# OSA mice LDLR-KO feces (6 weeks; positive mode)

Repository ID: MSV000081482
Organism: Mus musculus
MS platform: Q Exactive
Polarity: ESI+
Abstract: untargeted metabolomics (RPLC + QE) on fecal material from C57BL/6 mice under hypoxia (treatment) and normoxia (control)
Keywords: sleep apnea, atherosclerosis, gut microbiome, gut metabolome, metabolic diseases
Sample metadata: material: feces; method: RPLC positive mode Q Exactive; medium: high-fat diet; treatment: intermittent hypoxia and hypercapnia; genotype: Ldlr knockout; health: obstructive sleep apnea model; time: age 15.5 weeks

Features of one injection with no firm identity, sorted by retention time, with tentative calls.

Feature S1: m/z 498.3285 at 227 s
108.0478, 100 C3H10NOS+
337.2521, 57 C24H33O+
380.2948, 56 C26H38NO+
444.2932, 45 C27H42NO2S+ loss of 3 H2O
319.2416, 27 C24H31+
98.0601, 22 C5H8NO+
398.3054, 20 C26H40NO2+
381.2983, 19
338.2552, 18
126.0221, 17 C2H8NO3S+
445.2969, 16
462.3159, 16
209.1327, 12 C16H17+
213.1638, 10 C16H21+
227.1434, 9 C16H19O+
320.2450, 8
295.2459, 7 C19H35S+
480.3231, 7
Call: Likely CC(CCC(=O)NCCS(C)=O)C1CCC2C3C(O)CC4CC(O)CCC4(C)C3CC(O)C12C (C27H47NO5S, [M+H]+). Class: Steroids and steroid derivatives.
Candidates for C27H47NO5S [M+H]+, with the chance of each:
- 0.72 CC(CCC(=O)NCCS(C)=O)C1CCC2C3C(O)CC4CC(O)CCC4(C)C3CC(O)C12C
- 0.28 none of these

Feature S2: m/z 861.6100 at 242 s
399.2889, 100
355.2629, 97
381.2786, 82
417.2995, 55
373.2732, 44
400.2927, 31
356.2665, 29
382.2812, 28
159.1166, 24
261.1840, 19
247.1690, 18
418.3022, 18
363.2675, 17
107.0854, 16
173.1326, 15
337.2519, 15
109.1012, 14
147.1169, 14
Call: Small ions: 173.1326 C13H17+, 159.1166 C12H15+, 147.1169 C11H15+, 109.1012 C8H13+, 107.0854 C8H11+. No confident formula. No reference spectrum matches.

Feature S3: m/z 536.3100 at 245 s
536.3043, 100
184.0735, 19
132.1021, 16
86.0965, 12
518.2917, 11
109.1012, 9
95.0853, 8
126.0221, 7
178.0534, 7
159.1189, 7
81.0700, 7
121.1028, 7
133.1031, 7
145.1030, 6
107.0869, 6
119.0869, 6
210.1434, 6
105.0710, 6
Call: Small ions: 109.1012 C8H13+, 95.0853 C7H11+, 86.0965 C5H12N+, 81.0700 C6H9+. No confident formula. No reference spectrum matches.

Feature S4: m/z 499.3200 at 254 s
148.0040, 100
126.0220, 42 C2H8NO3S+
464.2830, 38 C26H42NO4S+ loss of H2O + NH3
465.2875, 14
121.1013, 12 C9H13+
175.1483, 11 C13H19+
107.0855, 11 C8H11+
201.1646, 11 C15H21+
161.1345, 10
159.1167, 10 C12H15+
208.0641, 10 C7H14NO4S+
109.1012, 10 C8H13+
81.0699, 9 C6H9+
147.1171, 9 C11H15+
95.0854, 9 C7H11+
173.1324, 9 C13H17+
149.0964, 9 C10H13O+
337.2514, 9
Call: Likely formula C26H43NO5S ([M+NH4]+, ion C26H47N2O5S+). Class: Steroids and steroid derivatives.

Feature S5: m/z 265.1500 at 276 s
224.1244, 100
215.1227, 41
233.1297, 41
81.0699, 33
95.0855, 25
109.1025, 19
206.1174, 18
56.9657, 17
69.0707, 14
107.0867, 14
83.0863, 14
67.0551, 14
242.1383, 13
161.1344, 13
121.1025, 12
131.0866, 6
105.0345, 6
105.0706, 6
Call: No confident formula. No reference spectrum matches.

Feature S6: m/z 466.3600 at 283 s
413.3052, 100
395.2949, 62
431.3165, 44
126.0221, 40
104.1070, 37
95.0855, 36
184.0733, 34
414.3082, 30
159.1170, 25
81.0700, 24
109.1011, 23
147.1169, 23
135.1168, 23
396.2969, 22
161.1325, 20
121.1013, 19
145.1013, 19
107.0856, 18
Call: Small ions: 161.1325 C12H17+, 159.1170 C12H15+, 147.1169 C11H15+, 145.1013 C11H13+, 135.1168 C10H15+, 121.1013 C9H13+, 109.1011 C8H13+, 107.0856 C8H11+, 104.1070 C5H14NO+, 95.0855 C7H11+, 81.0700 C6H9+. Commonly read as 104.1070 (choline), though other structures fit. No confident formula. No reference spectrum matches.

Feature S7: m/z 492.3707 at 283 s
100.0756, 100 C5H10NO+
456.3473, 73 C29H46NO3+ loss of 2 H2O
118.0863, 29 C5H12NO2+
457.3513, 25
474.3583, 15 C29H48NO4+ loss of H2O
339.2684, 10
107.0856, 9 C8H11+
200.1284, 9 C10H18NO3+
101.0597, 7 C5H9O2+
101.0791, 7
184.0733, 7
109.1013, 7 C8H13+
81.0700, 7 C6H9+
321.2579, 7
95.0855, 7 C7H11+
121.1013, 7 C9H13+
135.1170, 6 C10H15+
179.0701, 6 C10H11O3+
Call: Likely Val-DCA, CC(C)C(NC(=O)CCC(C)C1CCC2C3CCC4CC(O)CCC4(C)C3CC(O)C12C)C(=O)O or a close isomer (C29H49NO5, [M+H]+). Class: Steroids and steroid derivatives.

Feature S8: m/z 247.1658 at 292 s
124.0871, 100 C6H10N3+
135.0805, 23
169.0516, 18
107.0854, 11 C8H11+
178.0572, 10
125.0907, 7
56.9653, 5
236.0893, 4
Call: Tentative composition C12H19N6+. This spectrum alone may not be enough to confirm it.

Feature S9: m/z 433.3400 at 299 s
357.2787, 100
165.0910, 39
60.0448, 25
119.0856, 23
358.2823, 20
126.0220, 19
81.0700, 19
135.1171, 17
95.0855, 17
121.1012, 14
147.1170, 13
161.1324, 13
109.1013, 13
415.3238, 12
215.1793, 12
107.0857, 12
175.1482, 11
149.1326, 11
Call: Small ions: 161.1324 C12H17+, 149.1326 C11H17+, 147.1170 C11H15+, 135.1171 C10H15+, 121.1012 C9H13+, 119.0856 C9H11+, 109.1013 C8H13+, 107.0857 C8H11+, 95.0855 C7H11+, 81.0700 C6H9+, 60.0448 C2H6NO+. Formula candidates: C26H45N2O3+ (91% of fragment height). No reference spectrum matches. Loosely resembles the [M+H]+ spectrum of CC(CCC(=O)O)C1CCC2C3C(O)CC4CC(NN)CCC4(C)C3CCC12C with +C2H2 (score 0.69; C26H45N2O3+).

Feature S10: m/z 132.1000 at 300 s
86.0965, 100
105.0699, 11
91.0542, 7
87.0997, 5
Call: Small ions: 86.0965 C5H12N+. Commonly read as 86.0965 (leucine or isoleucine immonium), though other structures fit. No confident formula. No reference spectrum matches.

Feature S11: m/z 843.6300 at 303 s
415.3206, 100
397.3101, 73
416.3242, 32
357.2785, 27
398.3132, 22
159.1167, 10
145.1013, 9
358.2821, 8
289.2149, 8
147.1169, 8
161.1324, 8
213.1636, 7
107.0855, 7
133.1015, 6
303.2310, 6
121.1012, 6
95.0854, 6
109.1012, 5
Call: Small ions: 161.1324 C12H17+, 159.1167 C12H15+, 147.1169 C11H15+, 145.1013 C11H13+, 133.1015 C10H13+, 121.1012 C9H13+, 109.1012 C8H13+, 107.0855 C8H11+, 95.0854 C7H11+. No confident formula. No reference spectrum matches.

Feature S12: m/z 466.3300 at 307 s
104.1069, 100 C5H14NO+
184.0734, 62 C5H15NO4P+
75.0265, 30
430.3139, 28
86.0964, 24 C5H12N+
431.3187, 13
466.3290, 11 precursor
149.0963, 10 C10H13O+
92.0527, 9
150.0995, 8
95.0855, 8 C7H11+
81.0699, 7 C6H9+
124.9999, 7 C2H6O4P+
413.3053, 7
135.1169, 6 C10H15+
60.0812, 6 C3H10N+
215.1827, 6
351.3039, 6 C19H44O3P+
Call: Likely the lipid LPC O-15:1 (C23H48NO6P, [M+H]+). This scan alone may not settle the call.

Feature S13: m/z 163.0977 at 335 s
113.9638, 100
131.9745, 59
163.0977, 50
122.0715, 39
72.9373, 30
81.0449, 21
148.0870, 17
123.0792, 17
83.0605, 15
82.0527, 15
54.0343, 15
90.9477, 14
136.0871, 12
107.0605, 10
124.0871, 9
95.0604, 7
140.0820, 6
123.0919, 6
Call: Tentative composition C8H11N4+. Some main peaks are unassigned, so the spectrum may be mixed.

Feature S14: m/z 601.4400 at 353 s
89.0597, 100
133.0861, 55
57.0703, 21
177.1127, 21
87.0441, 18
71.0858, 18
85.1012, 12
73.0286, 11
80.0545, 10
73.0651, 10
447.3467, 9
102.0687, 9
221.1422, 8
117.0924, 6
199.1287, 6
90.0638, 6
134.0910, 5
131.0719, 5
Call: Small ions: 89.0597 C4H9O2+, 87.0441 C4H7O2+, 85.1012 C6H13+, 73.0651 C4H9O+, 73.0286 C3H5O2+, 71.0858 C5H11+, 57.0703 C4H9+. Commonly read as 89.0597 (polyethylene glycol unit), though other structures fit. No confident formula. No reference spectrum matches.

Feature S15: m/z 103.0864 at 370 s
59.0608, 100 C2H7N2+ loss of C2H4O
62.9294, 43
56.0499, 23 C3H6N+ loss of CH5NO
64.0185, 23
60.0641, 19
60.0448, 17 C2H6NO+ loss of C2H5N
58.0655, 13 C3H8N+ loss of CH3NO
86.0964, 12
55.0183, 12 C3H3O+ loss of CH8N2
60.0812, 9 C3H10N+ loss of HNCO
103.0867, 7 precursor
61.0400, 6
85.0761, 6 C4H9N2+ loss of H2O
86.0600, 6 C4H8NO+ loss of NH3
Call: Likely formula C4H10N2O ([M+H]+, ion C4H11N2O+).

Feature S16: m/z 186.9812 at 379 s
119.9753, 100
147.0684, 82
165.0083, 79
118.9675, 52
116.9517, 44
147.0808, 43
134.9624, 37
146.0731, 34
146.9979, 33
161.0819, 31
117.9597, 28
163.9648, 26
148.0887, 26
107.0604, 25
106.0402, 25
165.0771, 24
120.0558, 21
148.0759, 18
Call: No confident formula. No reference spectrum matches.

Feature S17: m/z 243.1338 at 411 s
202.1091, 100 C10H12N5+ loss of C2H3N
161.0821, 86 C8H9N4+ loss of C4H6N2
220.1193, 76
243.1352, 32 precursor
57.0703, 30 C4H9+
179.0955, 30
71.0858, 20 C5H11+
203.1143, 16
120.0558, 14 C6H6N3+
85.1013, 14
221.1225, 10
162.0896, 10
163.0984, 7 C8H11N4+ loss of C4H4N2
136.0874, 7 C7H10N3+
110.0725, 7
81.0456, 7 C4H5N2+
134.0730, 7
95.0614, 6 C5H7N2+
Call: Tentative composition C12H15N6+. This ion alone may not settle the call.

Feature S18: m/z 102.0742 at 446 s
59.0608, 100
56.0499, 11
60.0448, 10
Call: No confident formula. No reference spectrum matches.

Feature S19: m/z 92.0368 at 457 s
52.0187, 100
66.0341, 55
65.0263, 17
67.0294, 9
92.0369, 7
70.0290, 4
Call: Precursor loses HCN to 65.0263. Small ions: 52.0187 C3H2N+. No confident formula. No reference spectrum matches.

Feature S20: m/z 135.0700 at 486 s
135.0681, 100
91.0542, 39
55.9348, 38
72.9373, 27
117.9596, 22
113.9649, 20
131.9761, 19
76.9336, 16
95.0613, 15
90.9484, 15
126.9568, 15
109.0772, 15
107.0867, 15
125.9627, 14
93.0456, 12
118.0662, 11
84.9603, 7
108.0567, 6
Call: Small ions: 118.0662 C8H8N+. No confident formula. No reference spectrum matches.

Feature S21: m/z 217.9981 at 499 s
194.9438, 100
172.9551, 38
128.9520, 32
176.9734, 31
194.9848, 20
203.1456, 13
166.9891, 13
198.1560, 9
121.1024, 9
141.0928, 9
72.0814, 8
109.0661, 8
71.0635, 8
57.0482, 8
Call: Likely inorganic or metal-containing ion. This scan alone may not settle the call.
